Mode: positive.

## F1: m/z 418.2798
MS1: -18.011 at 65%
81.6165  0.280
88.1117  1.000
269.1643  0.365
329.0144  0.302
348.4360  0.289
Tentative composition C21H40NO7+. This ion alone may not settle the call. Elutes at 1284 s. Energy setting: 30.

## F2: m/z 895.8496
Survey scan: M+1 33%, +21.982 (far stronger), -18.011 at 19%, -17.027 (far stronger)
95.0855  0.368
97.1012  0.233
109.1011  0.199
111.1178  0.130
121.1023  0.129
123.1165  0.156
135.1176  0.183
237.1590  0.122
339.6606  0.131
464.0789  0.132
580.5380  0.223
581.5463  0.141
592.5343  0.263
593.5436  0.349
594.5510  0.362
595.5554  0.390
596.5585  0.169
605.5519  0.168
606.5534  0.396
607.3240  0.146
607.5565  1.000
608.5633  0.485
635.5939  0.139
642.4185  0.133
The ion is C56H112NO6+. The selected precursor is its M+1 isotope peak. Elutes at 1284 s. Energy setting: 30.

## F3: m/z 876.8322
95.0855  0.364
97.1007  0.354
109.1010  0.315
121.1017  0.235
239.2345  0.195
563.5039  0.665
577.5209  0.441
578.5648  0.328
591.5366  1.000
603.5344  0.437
Low-mass fragments fit 109.1010 C8H13+, 97.1007 C7H13+, 95.0855 C7H11+. No formula scored well. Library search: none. The spectrum may be mixed. Elutes at 1284 s. Energy setting: 30.

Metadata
Organism: Caenorhabditis elegans
Instrument: Thermo Orbitrap ID-X Tribrid
This injection: method: positive mode lipidomics, C18; time: day 1 adult; medium: NGM plates with OP50, 51 mM NaCl; genotype: osm-8(dr170) mutant; material: whole worms (day 1 adults); sample source: C.Elegans tissue
Title: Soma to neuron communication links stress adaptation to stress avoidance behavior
